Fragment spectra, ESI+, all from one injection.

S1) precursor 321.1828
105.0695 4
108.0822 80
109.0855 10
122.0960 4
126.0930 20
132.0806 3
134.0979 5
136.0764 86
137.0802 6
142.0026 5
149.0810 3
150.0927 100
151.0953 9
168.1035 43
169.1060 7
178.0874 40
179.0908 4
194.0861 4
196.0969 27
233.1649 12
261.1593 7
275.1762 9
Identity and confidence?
Tentative composition C17H25N2O4+. A better scan would help confirm this. RT 5.1 min.

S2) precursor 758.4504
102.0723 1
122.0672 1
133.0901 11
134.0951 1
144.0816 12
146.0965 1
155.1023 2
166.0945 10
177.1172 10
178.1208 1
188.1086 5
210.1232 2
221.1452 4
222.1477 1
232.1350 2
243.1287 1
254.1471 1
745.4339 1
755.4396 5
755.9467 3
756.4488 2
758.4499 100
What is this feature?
Low-mass fragments fit 146.0965 C10H12N+, 144.0816 C10H10N+. Formula: undetermined. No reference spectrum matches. RT 5.5 min.

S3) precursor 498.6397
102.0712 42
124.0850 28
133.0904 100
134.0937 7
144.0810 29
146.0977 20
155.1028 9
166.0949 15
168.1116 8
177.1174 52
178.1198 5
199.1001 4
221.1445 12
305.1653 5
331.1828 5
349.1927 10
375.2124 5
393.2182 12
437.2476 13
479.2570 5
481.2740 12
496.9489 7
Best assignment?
Low-mass fragments fit 146.0977 C10H12N+, 144.0810 C10H10N+. Formula: undetermined. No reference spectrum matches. RT 5.5 min.

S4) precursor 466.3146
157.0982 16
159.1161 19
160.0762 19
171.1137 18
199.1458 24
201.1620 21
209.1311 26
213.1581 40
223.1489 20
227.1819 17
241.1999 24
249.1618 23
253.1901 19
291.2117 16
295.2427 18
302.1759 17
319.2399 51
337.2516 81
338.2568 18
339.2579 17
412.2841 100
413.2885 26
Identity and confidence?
Ion formula C26H44NO6+; adduct and structure open. RT 6.4 min.

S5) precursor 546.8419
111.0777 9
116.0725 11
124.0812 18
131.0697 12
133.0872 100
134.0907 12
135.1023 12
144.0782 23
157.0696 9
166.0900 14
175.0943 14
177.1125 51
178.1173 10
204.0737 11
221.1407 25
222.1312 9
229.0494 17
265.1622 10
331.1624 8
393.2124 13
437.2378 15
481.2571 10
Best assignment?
Low-mass fragments fit 135.1023 C6H15O3+. Formula: undetermined. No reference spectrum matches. RT 5.1 min.

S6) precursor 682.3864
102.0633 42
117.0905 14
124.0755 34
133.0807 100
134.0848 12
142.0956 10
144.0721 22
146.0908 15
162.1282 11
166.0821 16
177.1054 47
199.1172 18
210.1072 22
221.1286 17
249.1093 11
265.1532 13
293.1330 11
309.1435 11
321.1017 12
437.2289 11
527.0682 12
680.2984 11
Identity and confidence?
Low-mass fragments fit 162.1282 C11H16N+. Formula: undetermined. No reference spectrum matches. RT 6.0 min.

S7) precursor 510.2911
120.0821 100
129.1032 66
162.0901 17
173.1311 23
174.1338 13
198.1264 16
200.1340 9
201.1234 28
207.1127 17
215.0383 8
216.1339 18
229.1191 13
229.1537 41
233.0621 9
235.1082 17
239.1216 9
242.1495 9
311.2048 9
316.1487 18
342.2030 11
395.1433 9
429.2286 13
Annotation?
Low-mass fragments fit 174.1338 C6H16N5O+, 129.1032 C6H13N2O+. Formula: undetermined. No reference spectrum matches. RT 4.8 min.

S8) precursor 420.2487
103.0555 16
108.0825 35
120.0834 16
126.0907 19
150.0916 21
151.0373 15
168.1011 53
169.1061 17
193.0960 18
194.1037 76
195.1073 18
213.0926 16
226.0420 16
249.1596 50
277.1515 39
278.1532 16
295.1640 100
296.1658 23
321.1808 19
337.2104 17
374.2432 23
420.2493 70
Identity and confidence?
C22H34N3O5+; most likely C22H33N3O5 as [M+H]+. No structure assigned. Confidence 0.77. RT 4.7 min.
Candidates for C22H33N3O5 [M+H]+, with the chance of each: 39% CN(Cc1ccccc1)C(=O)CC1OC(CNC(=O)NC2CCCCC2)C(O)C1O; 8% CCCCC(NC=O)C(=O)NC(CC(C)C)C(=O)NC(Cc1ccccc1)C(=O)O; 53% not listed
Peaks: 420.2493: precursor; 374.2432: C21H32N3O3+ (loss of CH2O2); 337.2104: C18H29N2O4+ (loss of C4H5NO); 321.1808: C17H25N2O4+ (loss of C5H9NO); 295.1640: C15H23N2O4+; 249.1596: C14H21N2O2+; 213.0926: C14H13O2+; 194.1037: C7H16NO5+; 193.0960: C10H13N2O2+; 168.1011: C9H14NO2+; 150.0916: C9H12NO+; 126.0907: C7H12NO+; 103.0555: C8H7+

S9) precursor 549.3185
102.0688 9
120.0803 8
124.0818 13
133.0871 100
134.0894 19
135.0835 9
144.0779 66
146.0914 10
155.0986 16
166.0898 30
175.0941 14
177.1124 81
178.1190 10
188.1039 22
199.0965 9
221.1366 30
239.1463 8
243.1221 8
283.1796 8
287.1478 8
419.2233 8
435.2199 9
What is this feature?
Low-mass fragments fit 146.0914 C5H12N3O2+. Formula: undetermined. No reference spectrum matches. RT 5.0 min.

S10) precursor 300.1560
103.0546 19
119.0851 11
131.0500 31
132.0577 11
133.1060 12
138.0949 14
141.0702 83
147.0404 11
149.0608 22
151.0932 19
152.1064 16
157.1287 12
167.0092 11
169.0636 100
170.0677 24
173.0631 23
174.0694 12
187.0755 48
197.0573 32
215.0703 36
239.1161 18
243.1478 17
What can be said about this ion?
Low-mass fragments fit 119.0851 C9H11+, 103.0546 C8H7+. Tentative formulas, best first: C13H22N3O5+, score 0.13. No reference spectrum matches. RT 6.5 min.

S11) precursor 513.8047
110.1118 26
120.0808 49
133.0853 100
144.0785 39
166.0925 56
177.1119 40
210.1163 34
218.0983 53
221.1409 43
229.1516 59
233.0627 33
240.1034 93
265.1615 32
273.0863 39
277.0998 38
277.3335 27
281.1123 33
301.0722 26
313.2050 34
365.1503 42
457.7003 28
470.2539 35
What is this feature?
Low-mass fragments fit 120.0808 C8H10N+. Possible markers: 120.0808 (phenylalanine immonium). Formula: undetermined. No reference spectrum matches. RT 4.9 min.

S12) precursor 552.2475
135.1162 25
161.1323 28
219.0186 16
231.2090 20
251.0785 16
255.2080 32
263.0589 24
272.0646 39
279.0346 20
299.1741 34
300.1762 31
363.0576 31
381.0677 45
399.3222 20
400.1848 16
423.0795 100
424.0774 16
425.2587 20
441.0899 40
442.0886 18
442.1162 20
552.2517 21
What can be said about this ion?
Low-mass fragments fit 161.1323 C12H17+. Formula: undetermined. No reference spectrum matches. RT 6.2 min.

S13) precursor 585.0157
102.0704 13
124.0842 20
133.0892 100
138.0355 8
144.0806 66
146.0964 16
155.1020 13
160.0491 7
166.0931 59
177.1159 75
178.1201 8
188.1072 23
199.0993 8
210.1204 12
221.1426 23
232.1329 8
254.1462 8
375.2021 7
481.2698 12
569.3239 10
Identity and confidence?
Low-mass fragments fit 146.0964 C10H12N+, 144.0806 C10H10N+. Formula: undetermined. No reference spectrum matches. RT 5.7 min.

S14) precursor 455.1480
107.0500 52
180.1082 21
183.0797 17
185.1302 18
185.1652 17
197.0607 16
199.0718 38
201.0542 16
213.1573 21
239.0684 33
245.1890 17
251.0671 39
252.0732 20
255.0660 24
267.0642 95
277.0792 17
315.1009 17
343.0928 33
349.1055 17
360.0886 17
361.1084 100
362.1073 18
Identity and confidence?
C28H23O6+; most likely C28H22O6 as [M+H]+. No structure assigned. RT 4.8 min.

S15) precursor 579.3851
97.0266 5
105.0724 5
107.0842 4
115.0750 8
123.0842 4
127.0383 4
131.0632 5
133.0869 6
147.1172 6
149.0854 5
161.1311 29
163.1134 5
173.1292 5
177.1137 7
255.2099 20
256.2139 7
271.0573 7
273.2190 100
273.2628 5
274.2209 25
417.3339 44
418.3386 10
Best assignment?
Mass differences fit C6H10O5 to 417.3339. Low-mass fragments fit 147.1172 C11H15+. Formula: undetermined. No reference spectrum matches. RT 6.2 min.

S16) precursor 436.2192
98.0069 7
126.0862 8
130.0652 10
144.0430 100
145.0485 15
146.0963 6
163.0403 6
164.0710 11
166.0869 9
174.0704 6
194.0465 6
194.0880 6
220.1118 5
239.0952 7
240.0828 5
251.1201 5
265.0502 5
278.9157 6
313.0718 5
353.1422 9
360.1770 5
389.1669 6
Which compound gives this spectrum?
C25H30N3O4+; most likely C25H29N3O4 as [M+H]+. No structure assigned. A better scan would help confirm this. Confidence 0.72. RT 6.2 min.
Peaks: 265.0502: C16H9O4+; 220.1118: C16H14N+; 166.0869: C9H12NO2+; 164.0710: C9H10NO2+; 163.0403: C9H7O3+; 146.0963: C10H12N+; 130.0652: C9H8N+

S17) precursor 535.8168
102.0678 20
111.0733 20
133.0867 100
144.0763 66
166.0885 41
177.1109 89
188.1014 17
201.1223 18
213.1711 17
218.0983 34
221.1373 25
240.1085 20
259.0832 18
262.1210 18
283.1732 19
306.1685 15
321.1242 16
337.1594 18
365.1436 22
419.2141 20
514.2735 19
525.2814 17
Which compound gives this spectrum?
Low-mass fragments fit 133.0867 C6H13O3+. Possible markers: 133.0867 (polyethylene glycol unit). Formula: undetermined. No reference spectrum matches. RT 5.0 min.

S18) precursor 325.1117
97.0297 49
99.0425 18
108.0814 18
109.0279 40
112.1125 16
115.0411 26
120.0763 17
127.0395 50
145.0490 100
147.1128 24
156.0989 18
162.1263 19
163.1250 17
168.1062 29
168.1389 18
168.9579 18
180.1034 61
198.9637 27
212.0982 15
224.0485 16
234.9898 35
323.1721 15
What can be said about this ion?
Ion formula C12H21O10+; adduct and structure open. A better scan would help confirm this. Much of the strong signal is not assigned to this ion. RT 4.7 min.

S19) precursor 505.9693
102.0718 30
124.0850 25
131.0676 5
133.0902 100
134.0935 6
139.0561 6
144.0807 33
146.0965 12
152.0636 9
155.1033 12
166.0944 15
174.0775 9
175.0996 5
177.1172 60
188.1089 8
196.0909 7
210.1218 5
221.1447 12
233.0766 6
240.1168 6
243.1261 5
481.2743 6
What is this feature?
Low-mass fragments fit 146.0965 C10H12N+, 144.0807 C10H10N+. Formula: undetermined. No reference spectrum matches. RT 5.5 min.

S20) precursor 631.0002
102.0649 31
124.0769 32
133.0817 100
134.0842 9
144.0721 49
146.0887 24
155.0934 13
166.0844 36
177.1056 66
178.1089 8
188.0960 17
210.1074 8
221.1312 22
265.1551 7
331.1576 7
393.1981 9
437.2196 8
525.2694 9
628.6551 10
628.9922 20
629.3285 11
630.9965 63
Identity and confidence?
Low-mass fragments fit 124.0769 C7H10NO+, 102.0649 C3H8N3O+. Formula: undetermined. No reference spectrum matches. RT 5.8 min.

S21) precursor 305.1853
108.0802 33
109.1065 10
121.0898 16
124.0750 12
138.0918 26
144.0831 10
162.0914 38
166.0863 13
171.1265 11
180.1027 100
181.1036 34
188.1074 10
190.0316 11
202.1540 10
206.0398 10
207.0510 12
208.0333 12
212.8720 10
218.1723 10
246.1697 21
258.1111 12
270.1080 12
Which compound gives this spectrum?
Tentative composition C17H25N2O3+. A better scan would help confirm this. Confidence 0.74. RT 4.7 min.
Peaks: 188.1074: C12H14NO+; 180.1027: C10H14NO2+; 166.0863: C9H12NO2+; 162.0914: C10H12NO+; 138.0918: C8H12NO+; 124.0750: C7H10NO+; 108.0802: C7H10N+

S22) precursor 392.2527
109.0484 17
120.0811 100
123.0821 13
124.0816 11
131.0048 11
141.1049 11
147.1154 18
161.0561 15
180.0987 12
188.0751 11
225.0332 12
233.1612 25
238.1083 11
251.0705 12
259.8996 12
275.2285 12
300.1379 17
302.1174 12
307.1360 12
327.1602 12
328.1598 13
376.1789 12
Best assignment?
Ion formula C21H34N3O4+; adduct and structure open. A better scan would help confirm this. Much of the strong signal is not assigned to this ion. RT 4.7 min.

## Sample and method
Source: Homo sapiens
Instrument: maXis
Study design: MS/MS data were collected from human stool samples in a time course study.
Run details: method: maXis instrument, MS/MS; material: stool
Title: Human Stool Study from Human Stool
Accession: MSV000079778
